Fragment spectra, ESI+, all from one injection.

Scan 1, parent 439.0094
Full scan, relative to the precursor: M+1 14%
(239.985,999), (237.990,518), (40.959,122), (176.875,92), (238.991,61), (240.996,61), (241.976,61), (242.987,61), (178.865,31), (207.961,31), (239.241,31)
Reads as inorganic or metal-containing ion. A better scan would help confirm this. (p = 0.78). It comes off at 286 s.

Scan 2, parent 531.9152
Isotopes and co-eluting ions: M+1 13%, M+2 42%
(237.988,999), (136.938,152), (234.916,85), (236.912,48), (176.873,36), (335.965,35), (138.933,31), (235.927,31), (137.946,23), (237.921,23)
Reads as inorganic or metal-containing ion. (p = 0.80). It comes off at 286 s.

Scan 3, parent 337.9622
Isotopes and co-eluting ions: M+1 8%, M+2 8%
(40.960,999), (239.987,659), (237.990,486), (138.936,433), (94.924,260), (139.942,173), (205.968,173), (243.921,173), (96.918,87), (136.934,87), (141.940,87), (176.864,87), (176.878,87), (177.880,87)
Reads as inorganic or metal-containing ion. (p = 0.65). It comes off at 287 s.

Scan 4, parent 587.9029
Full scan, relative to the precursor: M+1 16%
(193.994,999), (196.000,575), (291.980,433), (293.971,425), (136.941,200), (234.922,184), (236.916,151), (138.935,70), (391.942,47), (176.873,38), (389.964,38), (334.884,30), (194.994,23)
Reads as inorganic or metal-containing ion. (p = 0.80). It comes off at 290 s.

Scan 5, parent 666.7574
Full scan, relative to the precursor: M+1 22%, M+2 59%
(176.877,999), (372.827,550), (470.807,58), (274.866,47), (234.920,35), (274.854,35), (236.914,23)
Reads as inorganic or metal-containing ion. (p = 0.80). It comes off at 288 s.

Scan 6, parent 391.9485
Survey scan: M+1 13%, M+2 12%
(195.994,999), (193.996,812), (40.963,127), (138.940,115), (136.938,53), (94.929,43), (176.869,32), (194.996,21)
Candidate ion formulas, none certain: C10H8N3O8P2S+ (score 0.22, explains 78%). It comes off at 290 s.

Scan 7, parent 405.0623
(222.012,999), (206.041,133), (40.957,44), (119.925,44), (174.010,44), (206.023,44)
Candidate ion formulas, none certain: C19H17O8S+ (score 0.24, explains 81%). It comes off at 284 s.

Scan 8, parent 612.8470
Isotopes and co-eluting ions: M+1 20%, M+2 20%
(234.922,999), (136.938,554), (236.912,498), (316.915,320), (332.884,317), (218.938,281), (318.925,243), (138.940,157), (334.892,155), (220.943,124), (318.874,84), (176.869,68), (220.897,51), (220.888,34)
Reads as inorganic or metal-containing ion. (p = 0.80). It comes off at 288 s.

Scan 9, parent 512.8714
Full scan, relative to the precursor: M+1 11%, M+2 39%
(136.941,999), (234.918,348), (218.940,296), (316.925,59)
Reads as inorganic or metal-containing ion. A better scan would help confirm this. (p = 0.78). It comes off at 288 s.

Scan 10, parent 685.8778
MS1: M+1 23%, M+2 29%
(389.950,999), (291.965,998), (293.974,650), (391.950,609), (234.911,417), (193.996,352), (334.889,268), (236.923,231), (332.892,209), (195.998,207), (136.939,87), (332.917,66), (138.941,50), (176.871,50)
Reads as inorganic or metal-containing ion. (p = 0.80). It comes off at 289 s.

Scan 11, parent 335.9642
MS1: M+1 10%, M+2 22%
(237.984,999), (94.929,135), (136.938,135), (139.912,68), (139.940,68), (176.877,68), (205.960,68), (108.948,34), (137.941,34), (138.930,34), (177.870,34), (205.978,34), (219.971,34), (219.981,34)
Reads as inorganic or metal-containing ion. (p = 0.80). It comes off at 285 s.

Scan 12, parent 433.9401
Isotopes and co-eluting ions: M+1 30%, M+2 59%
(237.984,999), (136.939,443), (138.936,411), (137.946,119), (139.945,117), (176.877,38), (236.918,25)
Reads as inorganic or metal-containing ion. (p = 0.80). It comes off at 290 s.

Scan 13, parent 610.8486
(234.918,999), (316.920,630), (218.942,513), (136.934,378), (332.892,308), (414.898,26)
Reads as inorganic or metal-containing ion. (p = 0.80). It comes off at 287 s.

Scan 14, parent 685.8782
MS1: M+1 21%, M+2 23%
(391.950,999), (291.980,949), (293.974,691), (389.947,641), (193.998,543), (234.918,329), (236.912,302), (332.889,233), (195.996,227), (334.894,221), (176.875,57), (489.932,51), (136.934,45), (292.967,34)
Reads as inorganic or metal-containing ion. (p = 0.80). It comes off at 290 s.

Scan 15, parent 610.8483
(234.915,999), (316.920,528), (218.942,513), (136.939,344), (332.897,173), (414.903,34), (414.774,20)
Reads as inorganic or metal-containing ion. (p = 0.80). It comes off at 288 s.

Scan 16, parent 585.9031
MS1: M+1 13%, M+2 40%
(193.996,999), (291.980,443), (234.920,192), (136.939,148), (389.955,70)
Reads as inorganic or metal-containing ion. (p = 0.80). It comes off at 290 s.

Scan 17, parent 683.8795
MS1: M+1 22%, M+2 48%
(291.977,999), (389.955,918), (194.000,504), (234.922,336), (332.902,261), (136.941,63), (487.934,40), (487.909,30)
Reads as inorganic or metal-containing ion. (p = 0.80). It comes off at 289 s.

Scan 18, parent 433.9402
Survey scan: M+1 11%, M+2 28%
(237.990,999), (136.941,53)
Reads as inorganic or metal-containing ion. A better scan would help confirm this. (p = 0.78). It comes off at 286 s.

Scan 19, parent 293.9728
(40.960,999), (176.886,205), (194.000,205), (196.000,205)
Reads as inorganic or metal-containing ion. (p = 0.80). It comes off at 290 s.

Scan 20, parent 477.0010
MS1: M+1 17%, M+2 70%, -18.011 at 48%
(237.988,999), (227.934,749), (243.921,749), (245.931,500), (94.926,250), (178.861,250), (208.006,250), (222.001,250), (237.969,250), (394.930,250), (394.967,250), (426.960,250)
Reads as inorganic or metal-containing ion. (p = 0.65). It comes off at 285 s.

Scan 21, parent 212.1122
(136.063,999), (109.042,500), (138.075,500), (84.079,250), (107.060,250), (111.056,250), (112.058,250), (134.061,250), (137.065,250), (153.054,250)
No annotation. It comes off at 283 s.

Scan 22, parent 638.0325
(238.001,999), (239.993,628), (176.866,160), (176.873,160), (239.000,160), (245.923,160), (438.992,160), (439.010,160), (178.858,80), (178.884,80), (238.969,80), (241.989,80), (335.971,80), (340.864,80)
Reads as inorganic or metal-containing ion. A better scan would help confirm this. (p = 0.78). It comes off at 286 s.

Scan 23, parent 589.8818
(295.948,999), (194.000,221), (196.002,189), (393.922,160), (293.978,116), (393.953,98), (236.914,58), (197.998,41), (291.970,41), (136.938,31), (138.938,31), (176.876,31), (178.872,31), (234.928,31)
Reads as inorganic or metal-containing ion. (p = 0.80). It comes off at 290 s.

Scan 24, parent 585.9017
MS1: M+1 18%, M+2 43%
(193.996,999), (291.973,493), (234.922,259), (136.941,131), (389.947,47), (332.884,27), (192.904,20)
Reads as inorganic or metal-containing ion. (p = 0.80). It comes off at 289 s.

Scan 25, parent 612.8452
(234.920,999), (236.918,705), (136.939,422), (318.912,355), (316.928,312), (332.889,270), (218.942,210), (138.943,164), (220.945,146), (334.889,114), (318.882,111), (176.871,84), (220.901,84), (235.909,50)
Reads as inorganic or metal-containing ion. (p = 0.80). It comes off at 288 s.

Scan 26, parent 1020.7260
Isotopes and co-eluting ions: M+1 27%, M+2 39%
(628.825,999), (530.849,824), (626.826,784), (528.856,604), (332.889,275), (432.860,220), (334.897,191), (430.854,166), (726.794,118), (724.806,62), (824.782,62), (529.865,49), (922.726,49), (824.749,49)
Reads as salt cluster ion (C11H6O20F15P2Na6K2+). A better scan would help confirm this. (p = 0.73). It comes off at 289 s.

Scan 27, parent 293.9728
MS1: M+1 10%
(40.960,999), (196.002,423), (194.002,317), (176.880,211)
Reads as inorganic or metal-containing ion. (p = 0.80). It comes off at 290 s.

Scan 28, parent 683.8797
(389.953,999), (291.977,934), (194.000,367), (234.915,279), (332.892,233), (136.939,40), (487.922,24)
Reads as inorganic or metal-containing ion. (p = 0.80). It comes off at 290 s.

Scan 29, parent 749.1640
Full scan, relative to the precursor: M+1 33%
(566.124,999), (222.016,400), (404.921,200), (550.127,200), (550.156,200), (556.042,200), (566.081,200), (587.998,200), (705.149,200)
Candidate ion formulas, none certain: C30H34N2NaO19+ (score 0.32, explains 100%). It comes off at 284 s.

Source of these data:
Source: Homo sapiens
Mass spectrometer: ABI Sciex 6600 TripleTOF
Genotype: circLARP2 knockout
Strain: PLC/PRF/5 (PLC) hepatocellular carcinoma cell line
Material: Cultured cells
This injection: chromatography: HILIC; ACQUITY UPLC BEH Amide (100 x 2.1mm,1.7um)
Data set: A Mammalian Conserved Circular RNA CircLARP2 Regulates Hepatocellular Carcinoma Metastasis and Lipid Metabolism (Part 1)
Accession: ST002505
